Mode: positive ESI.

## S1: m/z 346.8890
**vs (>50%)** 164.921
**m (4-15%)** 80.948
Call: Likely inorganic or metal-containing ion. Retention time: 45 s.

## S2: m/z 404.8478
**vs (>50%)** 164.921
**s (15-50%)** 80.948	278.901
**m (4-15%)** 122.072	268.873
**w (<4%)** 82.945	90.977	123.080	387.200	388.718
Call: Likely inorganic or metal-containing ion. Retention time: 45 s.

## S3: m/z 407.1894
**vs (>50%)** 407.189 [C16H32NaO10+ precursor]
**s (15-50%)** 349.184 [C14H30NaO8+]
**m (4-15%)** 350.188
**w (<4%)** 164.921
Call: Best ion formula, uncertain: C16H32NaO10+. Retention time: 49 s.

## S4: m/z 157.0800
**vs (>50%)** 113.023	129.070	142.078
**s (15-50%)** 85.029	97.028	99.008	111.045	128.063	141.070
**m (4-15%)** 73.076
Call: Small ions: 73.076 C3H9N2+. No confident formula. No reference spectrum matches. Retention time: 74 s.

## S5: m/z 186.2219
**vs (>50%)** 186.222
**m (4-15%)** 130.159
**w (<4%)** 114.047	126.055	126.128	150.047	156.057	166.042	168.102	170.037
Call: The ion is C12H28N+. Retention time: 87 s.

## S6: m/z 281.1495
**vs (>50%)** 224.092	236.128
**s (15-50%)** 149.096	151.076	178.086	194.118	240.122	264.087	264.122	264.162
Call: Losses from the precursor: NH3 to 264.122, CH3NO to 236.128. Formula candidates: C14H21N2O4+ (score 0.83, explains 66%). The first would be C14H20N2O4 as [M+H]+. If C14H21N2O4+: main product ions: 240.122 C12H18NO4+, 236.128 C13H18NO3+, 224.092 C11H14NO4+, 194.118 C11H16NO2+, 178.086 C10H12NO2+, 151.076 C9H11O2+, 149.096 C10H13O+. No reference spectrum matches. Retention time: 115 s.

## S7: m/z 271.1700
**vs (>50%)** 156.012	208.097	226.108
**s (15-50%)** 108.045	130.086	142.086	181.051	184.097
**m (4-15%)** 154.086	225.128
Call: No confident formula. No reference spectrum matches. Retention time: 129 s.

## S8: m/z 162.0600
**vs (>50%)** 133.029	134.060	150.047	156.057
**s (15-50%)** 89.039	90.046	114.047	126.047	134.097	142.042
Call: No confident formula. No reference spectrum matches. Retention time: 134 s.

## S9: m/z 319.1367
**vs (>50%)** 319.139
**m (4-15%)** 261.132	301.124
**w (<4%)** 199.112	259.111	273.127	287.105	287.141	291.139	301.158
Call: Likely calcium adduct ion: CaC12H27N2O3S+. Retention time: 198 s.

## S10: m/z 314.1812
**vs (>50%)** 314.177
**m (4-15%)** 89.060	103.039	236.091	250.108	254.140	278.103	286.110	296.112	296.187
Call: Small ions: 103.039 C4H7O3+, 89.060 C4H9O2+. No confident formula. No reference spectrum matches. Retention time: 235 s.

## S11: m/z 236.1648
**vs (>50%)** 236.165 [C14H22NO2+ precursor]
**s (15-50%)** 218.154 [C14H20NO+]
**m (4-15%)** 204.102	218.118
**w (<4%)** 105.034 [C7H5O+]	146.061	190.086	190.123 [C12H16NO+]	208.097	218.081
Call: Ion C14H22NO2+, likely [M+H]+ of C14H21NO2; structure open. Retention time: 251 s.

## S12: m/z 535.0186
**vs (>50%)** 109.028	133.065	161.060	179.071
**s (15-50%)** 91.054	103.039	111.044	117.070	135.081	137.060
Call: Small ions: 137.060 C8H9O2+, 135.081 C9H11O+, 117.070 C9H9+, 111.044 C6H7O2+, 109.028 C6H5O2+, 103.039 C4H7O3+, 91.054 C7H7+. No confident formula. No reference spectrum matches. Retention time: 311 s.

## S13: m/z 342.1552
**vs (>50%)** 80.049 [C5H6N+]	98.060 [C5H8NO+]	176.107 [C11H14NO+]	282.134 [C14H20NO5+]
**s (15-50%)** 67.054 [C5H7+]	117.055 [C5H9O3+]	125.059 [C7H9O2+]	140.071 [C7H10NO2+]	158.081 [C7H12NO3+]	160.076 [C10H10NO+]
Call: Ion C16H24NO7+, likely [M+H]+ of C16H23NO7; structure open. Retention time: 329 s.

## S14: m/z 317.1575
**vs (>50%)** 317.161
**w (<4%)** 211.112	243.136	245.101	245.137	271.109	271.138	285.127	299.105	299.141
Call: No confident formula. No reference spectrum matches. Retention time: 337 s.

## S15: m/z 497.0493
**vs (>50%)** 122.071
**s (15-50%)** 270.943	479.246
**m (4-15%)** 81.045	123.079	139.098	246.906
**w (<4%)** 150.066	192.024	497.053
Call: Small ions: 139.098 C6H11N4+, 122.071 C6H8N3+. No confident formula. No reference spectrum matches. Retention time: 338 s.

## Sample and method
Source given for the study: environmental samples
Acquired on: Q Exactive
Preparation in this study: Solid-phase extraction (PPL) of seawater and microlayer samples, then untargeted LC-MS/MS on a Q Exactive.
Setting: seaspray mesocosm
Material: total organic matter
Extract: solid-phase extraction (PPL)
Dataset: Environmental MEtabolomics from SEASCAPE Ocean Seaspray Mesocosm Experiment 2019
